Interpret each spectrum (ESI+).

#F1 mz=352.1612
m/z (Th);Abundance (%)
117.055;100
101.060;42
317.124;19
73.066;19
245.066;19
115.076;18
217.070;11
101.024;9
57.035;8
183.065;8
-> By mass alone: 117.055 C5H9O3+, 115.076 C6H11O2+, 101.060 C5H9O2+, 101.024 C4H5O3+. Formula candidates: C14H26NO9+, score 0.22. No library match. tR 240 s.

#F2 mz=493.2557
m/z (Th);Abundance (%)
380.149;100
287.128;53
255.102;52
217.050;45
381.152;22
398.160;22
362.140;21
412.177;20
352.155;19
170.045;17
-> No confident formula. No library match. tR 241 s.

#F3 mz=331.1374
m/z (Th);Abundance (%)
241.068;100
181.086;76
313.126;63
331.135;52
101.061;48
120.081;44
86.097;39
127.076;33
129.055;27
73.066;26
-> By mass alone: 129.055 C6H9O3+, 127.076 C7H11O2+, 120.081 C8H10N+, 101.061 C5H9O2+, 86.097 C5H12N+. Often a marker: 120.081 (phenylalanine immonium), 86.097 (leucine or isoleucine immonium); isomers are possible. No confident formula. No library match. tR 242 s.

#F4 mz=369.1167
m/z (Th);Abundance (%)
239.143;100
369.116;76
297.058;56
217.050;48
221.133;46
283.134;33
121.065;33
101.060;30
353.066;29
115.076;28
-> By mass alone: 121.065 C8H9O+, 115.076 C6H11O2+, 101.060 C5H9O2+. No confident formula. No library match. tR 233 s.

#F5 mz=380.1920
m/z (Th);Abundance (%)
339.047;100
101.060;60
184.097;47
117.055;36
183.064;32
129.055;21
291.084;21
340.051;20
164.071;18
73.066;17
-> Best ion formula, uncertain: C16H30NO9+. This scan alone may not settle the call. tR 243 s.
Fragment ions: 73.066 = C4H9O+; 101.060 = C5H9O2+; 117.055 = C5H9O3+; 129.055 = C6H9O3+; 164.071 = C9H10NO2+; 184.097 = C9H14NO3+

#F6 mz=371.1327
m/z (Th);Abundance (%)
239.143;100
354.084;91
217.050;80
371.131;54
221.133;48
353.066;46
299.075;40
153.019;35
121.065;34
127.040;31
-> By mass alone: 127.040 C6H7O3+, 121.065 C8H9O+. No confident formula. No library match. tR 232 s.

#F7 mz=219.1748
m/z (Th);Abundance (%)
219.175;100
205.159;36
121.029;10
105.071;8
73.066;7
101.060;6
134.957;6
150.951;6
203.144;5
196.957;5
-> Best ion formula, uncertain: C15H23O+. tR 238 s.
Fragment ions: 73.066 = C4H9O+; 105.071 = C8H9+; 203.144 = C14H19O+; 205.159 = C14H21O+; 219.175 = C15H23O+ precursor

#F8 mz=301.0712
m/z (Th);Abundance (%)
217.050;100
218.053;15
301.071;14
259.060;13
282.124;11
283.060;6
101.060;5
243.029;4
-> Best ion formula, uncertain: C16H13O6+. tR 238 s.
Fragment ions: 217.050 = C12H9O4+; 243.029 = C13H7O5+; 259.060 = C14H11O5+; 283.060 = C16H11O5+; 301.071 = C16H13O6+ precursor

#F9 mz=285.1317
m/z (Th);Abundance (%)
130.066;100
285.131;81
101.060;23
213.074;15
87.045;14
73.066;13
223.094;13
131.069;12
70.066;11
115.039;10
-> By mass alone: 130.066 C9H8N+, 115.039 C5H7O3+, 101.060 C5H9O2+, 87.045 C4H7O2+, 73.066 C4H9O+, 70.066 C4H8N+. Often a marker: 130.066 (indole methylene); isomers are possible. No confident formula. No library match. tR 241 s.

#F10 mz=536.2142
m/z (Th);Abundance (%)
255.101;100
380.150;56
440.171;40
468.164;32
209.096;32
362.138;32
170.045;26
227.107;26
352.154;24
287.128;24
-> No confident formula. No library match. tR 237 s.

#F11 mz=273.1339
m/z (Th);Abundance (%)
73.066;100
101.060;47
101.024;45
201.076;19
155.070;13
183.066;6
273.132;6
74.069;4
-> Formula candidates: C13H21O6+, score 0.63. If right, neutral C13H20O6, [M+H]+. If C13H21O6+: peaks explained: 201.076 C9H13O5+, 183.066 C9H11O4+, 155.070 C8H11O3+, 101.060 C5H9O2+, 101.024 C4H5O3+, 73.066 C4H9O+. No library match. tR 237 s.

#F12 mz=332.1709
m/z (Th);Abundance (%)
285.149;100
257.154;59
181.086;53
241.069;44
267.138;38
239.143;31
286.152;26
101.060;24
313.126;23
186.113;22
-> Neutral losses: C6H10O4 to 186.113. By mass alone: 101.060 C5H9O2+. No confident formula. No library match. tR 234 s.

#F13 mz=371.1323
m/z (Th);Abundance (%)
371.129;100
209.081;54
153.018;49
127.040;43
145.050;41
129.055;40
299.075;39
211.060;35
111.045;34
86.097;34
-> Neutral losses: C6H10O5 to 209.081. By mass alone: 129.055 C6H9O3+, 127.040 C6H7O3+, 111.045 C6H7O2+, 86.097 C5H12N+. Often a marker: 86.097 (leucine or isoleucine immonium); isomers are possible. Formula candidates: C16H20N4NaO5+, score 0.08. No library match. tR 244 s.

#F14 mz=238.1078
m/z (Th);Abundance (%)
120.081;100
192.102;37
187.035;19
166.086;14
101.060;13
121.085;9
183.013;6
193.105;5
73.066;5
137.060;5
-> Likely formula C12H15NO4 ([M+H]+, ion C12H16NO4+). tR 244 s.
Fragment ions: 73.066 = C4H9O+; 101.060 = C5H9O2+; 120.081 = C8H10N+; 137.060 = C8H9O2+; 166.086 = C9H12NO2+; 192.102 = C11H14NO2+
Ranked candidates for C12H15NO4 [M+H]+: 0.30 N-lactoyl-phenylalanine, CC(O)C(=O)NC(Cc1ccccc1)C(=O)O; 0.70 other

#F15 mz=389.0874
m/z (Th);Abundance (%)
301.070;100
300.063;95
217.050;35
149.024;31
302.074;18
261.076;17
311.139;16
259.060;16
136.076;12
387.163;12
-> By mass alone: 136.076 C8H10NO+. Formula candidates: C17H17ClF3N2O3+, score 0.30. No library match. tR 242 s.

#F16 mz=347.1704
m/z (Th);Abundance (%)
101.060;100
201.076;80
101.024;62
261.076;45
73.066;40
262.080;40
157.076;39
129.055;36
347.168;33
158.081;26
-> By mass alone: 157.076 C10H9N2+, 129.055 C6H9O3+, 101.060 C5H9O2+, 101.024 C4H5O3+, 73.066 C4H9O+. No confident formula. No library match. tR 245 s.

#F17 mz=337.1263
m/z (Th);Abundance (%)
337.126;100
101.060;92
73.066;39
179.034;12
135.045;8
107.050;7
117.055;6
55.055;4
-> By mass alone: 117.055 C5H9O3+, 107.050 C7H7O+, 101.060 C5H9O2+, 73.066 C4H9O+. No confident formula. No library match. tR 239 s.

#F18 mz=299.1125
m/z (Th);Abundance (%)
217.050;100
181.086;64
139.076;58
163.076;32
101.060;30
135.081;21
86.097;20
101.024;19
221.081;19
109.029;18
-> Likely calcium adduct ion: CaC8H23N2O7+. tR 247 s.

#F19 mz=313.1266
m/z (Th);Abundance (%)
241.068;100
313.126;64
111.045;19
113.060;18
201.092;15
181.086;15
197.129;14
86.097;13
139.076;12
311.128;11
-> Neutral losses: C5H8O4 to 181.086. By mass alone: 113.060 C6H9O2+, 111.045 C6H7O2+, 86.097 C5H12N+. No confident formula. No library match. tR 236 s.

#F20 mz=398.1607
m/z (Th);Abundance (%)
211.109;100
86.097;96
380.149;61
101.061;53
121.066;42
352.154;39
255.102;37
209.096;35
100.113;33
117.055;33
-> Best ion formula, uncertain: C22H24NO6+. This ion alone may not settle the call. tR 246 s.
Fragment ions: 86.097 = C5H12N+; 100.113 = C6H14N+; 101.061 = C5H9O2+; 117.055 = C5H9O3+; 121.066 = C8H9O+; 209.096 = C15H13O+; 255.102 = C16H15O3+; 380.149 = C22H22NO5+

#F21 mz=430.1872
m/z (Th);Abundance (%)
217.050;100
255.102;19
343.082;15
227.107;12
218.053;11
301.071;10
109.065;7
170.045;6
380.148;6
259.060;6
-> Best ion formula, uncertain: C23H28NO7+. This scan alone may not settle the call. tR 239 s.
Fragment ions: 109.065 = C7H9O+; 170.045 = C7H8NO4+; 217.050 = C12H9O4+; 227.107 = C15H15O2+; 255.102 = C16H15O3+; 259.060 = C14H11O5+; 301.071 = C16H13O6+; 343.082 = C18H15O7+

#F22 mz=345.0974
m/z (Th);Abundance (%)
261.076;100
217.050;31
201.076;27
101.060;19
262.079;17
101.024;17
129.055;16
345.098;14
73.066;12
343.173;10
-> Likely formula C18H16O7 ([M+H]+, ion C18H17O7+). This scan alone may not settle the call. tR 239 s.
Fragment ions: 73.066 = C4H9O+; 101.024 = C4H5O3+; 101.060 = C5H9O2+; 129.055 = C6H9O3+; 217.050 = C12H9O4+; 261.076 = C14H13O5+; 345.098 = C18H17O7+ precursor

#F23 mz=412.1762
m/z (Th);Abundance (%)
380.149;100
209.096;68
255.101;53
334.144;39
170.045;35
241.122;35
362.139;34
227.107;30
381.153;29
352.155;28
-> Likely metal adduct ion. tR 242 s.

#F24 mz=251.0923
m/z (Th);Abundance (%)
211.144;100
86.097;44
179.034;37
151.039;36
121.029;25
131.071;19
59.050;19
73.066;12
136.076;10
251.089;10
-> By mass alone: 131.071 C6H11O3+, 86.097 C5H12N+, 73.066 C4H9O+. Often a marker: 86.097 (leucine or isoleucine immonium); isomers are possible. No confident formula. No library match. tR 235 s.

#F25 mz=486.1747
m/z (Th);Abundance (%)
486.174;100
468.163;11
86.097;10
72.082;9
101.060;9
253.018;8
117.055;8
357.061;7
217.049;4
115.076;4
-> By mass alone: 117.055 C5H9O3+, 115.076 C6H11O2+, 101.060 C5H9O2+, 86.097 C5H12N+, 72.082 C4H10N+. Often a marker: 86.097 (leucine or isoleucine immonium); isomers are possible. No confident formula. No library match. tR 245 s.

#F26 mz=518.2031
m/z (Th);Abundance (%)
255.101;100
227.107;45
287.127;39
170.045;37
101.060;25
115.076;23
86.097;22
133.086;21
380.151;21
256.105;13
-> By mass alone: 133.086 C6H13O3+, 101.060 C5H9O2+, 86.097 C5H12N+. Often a marker: 133.086 (polyethylene glycol unit), 86.097 (leucine or isoleucine immonium); isomers are possible. No confident formula. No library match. tR 245 s.

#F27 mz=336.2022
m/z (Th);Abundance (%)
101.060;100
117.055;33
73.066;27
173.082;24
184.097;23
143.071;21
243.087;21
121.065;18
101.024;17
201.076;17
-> By mass alone: 121.065 C8H9O+, 117.055 C5H9O3+, 101.060 C5H9O2+, 101.024 C4H5O3+, 73.066 C4H9O+. Formula candidates: C15H30NO7+, score 0.35. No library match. tR 242 s.

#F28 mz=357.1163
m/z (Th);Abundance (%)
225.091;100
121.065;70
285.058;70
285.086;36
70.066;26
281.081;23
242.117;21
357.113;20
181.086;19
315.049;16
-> Likely calcium adduct ion: CaC14H25N2O4S+. tR 238 s.

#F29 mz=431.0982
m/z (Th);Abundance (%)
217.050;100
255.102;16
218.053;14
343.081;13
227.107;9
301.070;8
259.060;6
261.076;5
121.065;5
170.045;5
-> By mass alone: 121.065 C8H9O+. Formula candidates: C22H15N4O6+, score 0.11. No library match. tR 238 s.

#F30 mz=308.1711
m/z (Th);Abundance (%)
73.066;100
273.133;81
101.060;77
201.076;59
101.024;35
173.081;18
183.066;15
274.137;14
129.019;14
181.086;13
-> Best ion formula, uncertain: C13H26NO7+. tR 239 s.
Fragment ions: 73.066 = C4H9O+; 101.024 = C4H5O3+; 101.060 = C5H9O2+; 129.019 = C5H5O4+; 173.081 = C8H13O4+; 181.086 = C10H13O3+; 273.133 = C13H21O6+

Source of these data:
Species: Fusarium fujikuroi
Mass spectrometer: Q Exactive
This injection: medium: low-nitrogen ICI medium (6 mM NH4NO3); material: culture extract; treatment: unconditioned medium control
Data set: Fusarium
